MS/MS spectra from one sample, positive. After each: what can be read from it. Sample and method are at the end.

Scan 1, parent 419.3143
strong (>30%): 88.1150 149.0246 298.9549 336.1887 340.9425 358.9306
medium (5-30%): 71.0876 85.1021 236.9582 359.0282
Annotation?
Likely formula C26H42O4 ([M+H]+, ion C26H43O4+). Eluted at 4.3 min.

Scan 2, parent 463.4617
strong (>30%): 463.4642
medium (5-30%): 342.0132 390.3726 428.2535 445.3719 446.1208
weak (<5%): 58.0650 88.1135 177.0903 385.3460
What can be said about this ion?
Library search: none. Formula: undetermined. Small ions: 58.0650 C3H8N+. Eluted at 4.5 min.

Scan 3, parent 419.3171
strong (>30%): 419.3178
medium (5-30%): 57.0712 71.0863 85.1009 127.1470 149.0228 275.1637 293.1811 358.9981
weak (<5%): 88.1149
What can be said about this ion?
Likely formula C26H42O4 ([M+H]+, ion C26H43O4+). Likely class: Benzene and substituted derivatives. A better scan would help confirm this. (p = 0.85). Eluted at 4.7 min.
Structure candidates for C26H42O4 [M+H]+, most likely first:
Diisononyl phthalate, CC(C)CCCCCCOC(=O)c1ccccc1C(=O)OCCCCCCC(C)C: 30%
Bis(3,5,5-trimethylhexyl) phthalate, CC(CCOC(=O)c1ccccc1C(=O)OCCC(C)CC(C)(C)C)CC(C)(C)C: 7%
Dinonyl phthalate, CCCCCCCCCOC(=O)c1ccccc1C(=O)OCCCCCCCCC: 3%
bis(4,6-dimethylheptyl) benzene-1,2-dicarboxylate, CC(C)CC(C)CCCOC(=O)c1ccccc1C(=O)OCCCC(C)CC(C)C: 3%
something else: 57%
Annotated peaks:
71.0863 C5H11+
85.1009 C6H13+
149.0228 C8H5O3+
275.1637 C17H23O3+ (loss of C9H20O)
419.3178 C26H43O4+ (precursor)

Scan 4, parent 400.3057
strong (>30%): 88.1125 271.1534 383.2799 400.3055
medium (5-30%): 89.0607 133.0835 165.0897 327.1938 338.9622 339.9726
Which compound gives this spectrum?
Ion formula probably C22H42NO5+. This spectrum alone may not be enough to confirm it. (p = 0.70). Eluted at 4.9 min.
Annotated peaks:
271.1534 C14H23O5+ (loss of C8H19N)
383.2799 C22H39O5+ (loss of NH3)
400.3055 C22H42NO5+ (precursor)

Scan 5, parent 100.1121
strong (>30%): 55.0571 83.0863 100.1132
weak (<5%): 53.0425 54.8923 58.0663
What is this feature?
The ion is C6H14N+. Eluted at 4.6 min.

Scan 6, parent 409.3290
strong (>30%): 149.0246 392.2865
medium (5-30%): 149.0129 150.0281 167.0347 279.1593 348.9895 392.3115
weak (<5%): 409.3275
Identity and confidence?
Ion formula probably C25H45O4+. Another ion of the same compound would help confirm this. Some main peaks are unassigned, so the spectrum may be mixed. Eluted at 4.8 min.

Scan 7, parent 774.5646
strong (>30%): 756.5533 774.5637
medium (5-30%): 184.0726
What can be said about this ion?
Likely the lipid PC 34:2;O (C42H80NO9P, [M+H]+). (p = 0.75). Eluted at 4.4 min.
Annotated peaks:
184.0726 C5H15NO4P+
756.5533 C42H79NO8P+ (loss of H2O)
774.5637 C42H81NO9P+ (precursor)

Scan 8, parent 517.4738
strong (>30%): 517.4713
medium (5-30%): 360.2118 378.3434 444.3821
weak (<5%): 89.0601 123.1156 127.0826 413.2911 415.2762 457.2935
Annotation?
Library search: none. Formula: undetermined. Small ions: 89.0601 C4H9O2+. Eluted at 4.4 min.

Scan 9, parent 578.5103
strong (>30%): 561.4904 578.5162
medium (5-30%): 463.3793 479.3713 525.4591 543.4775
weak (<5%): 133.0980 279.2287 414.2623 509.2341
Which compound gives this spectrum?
Likely formula C36H64O4 ([M+NH4]+, ion C36H68NO4+). Likely class: Fatty Acyls. (p = 0.84). Eluted at 4.3 min.
Structure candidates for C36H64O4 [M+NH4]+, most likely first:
CCCCCCC1C=CC(CCCCCCCC(=O)O)C(C=CCCCCCCCC(=O)O)C1CCCCCC: 30%
CCCCCC=CCC1C(CCCCCC)C=CC(CCCCCCCC(=O)O)C1CCCCCCCC(=O)O: 13%
CCCCCC1C=CC(CCCCCCCCC(=O)O)C(C=CCCCCCCCCC(=O)O)C1CCCCC: 9%
something else: 48%
Annotated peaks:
463.3793 C29H51O4+ (loss of C7H17N)
543.4775 C36H63O3+ (loss of H2O + NH3)
561.4904 C36H65O4+ (loss of NH3)
578.5162 C36H68NO4+ (precursor)

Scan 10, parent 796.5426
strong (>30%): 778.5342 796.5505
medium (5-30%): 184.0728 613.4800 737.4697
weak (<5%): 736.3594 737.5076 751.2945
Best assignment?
A weak lead: PC 34:2;O, C42H80NO9P, [M+Na]+. Another ion of the same compound would help confirm this. (p = 0.65). Eluted at 4.3 min.
Annotated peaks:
737.4697 C39H71NaO9P+ (loss of C3H9N)
778.5342 C42H78NNaO8P+ (loss of H2O)
796.5505 C42H80NNaO9P+ (precursor)

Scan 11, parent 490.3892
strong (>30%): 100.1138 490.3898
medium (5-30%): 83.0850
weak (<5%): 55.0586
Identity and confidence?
Ion formula probably C30H52NO4+. A better scan would help confirm this. Eluted at 4.4 min.

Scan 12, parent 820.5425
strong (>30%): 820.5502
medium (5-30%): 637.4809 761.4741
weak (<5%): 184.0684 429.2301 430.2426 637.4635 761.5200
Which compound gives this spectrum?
Ion formula probably C44H80NNaO9P+. Likely class: Glycerophospholipids. (p = 0.68). Eluted at 5.0 min.
Annotated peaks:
761.4741 C41H71NaO9P+ (loss of C3H9N)
820.5502 C44H80NNaO9P+ (precursor)

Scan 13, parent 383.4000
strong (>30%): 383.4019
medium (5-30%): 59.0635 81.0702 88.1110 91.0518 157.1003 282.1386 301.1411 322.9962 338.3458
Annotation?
Ion formula probably C24H51N2O+. A better scan would help confirm this. Eluted at 4.5 min.

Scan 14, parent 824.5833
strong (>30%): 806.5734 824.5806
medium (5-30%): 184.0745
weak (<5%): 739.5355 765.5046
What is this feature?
A weak lead: PC 38:5;O, C46H82NO9P, [M+H]+. (p = 0.56). Eluted at 5.0 min.
Annotated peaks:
184.0745 C5H15NO4P+
806.5734 C46H81NO8P+ (loss of H2O)
824.5806 C46H83NO9P+ (precursor)

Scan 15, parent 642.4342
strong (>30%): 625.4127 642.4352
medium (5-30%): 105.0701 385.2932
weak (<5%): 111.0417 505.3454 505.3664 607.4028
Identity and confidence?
Ion formula probably C38H60NO7+. (p = 0.51). Eluted at 4.9 min.
Structure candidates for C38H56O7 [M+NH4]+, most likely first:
CCCCCCCCCCCCCCCC(=O)OCC(O)C1OC(c2ccc(C)cc2)OC2COC(c3ccc(C)cc3)OC21 (in silico): 10%
something else: 90%
Annotated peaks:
105.0701 C8H9+
385.2932 C22H41O5+
625.4127 C38H57O7+ (loss of NH3)
642.4352 C38H60NO7+ (precursor)

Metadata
Run details: method: QTOF positive mode; run type: pooled QC
Dataset: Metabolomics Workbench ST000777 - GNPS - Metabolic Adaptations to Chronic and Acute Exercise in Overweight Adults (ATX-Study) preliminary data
Tags: Metabolomics Workbench, ST000777, MS analysis
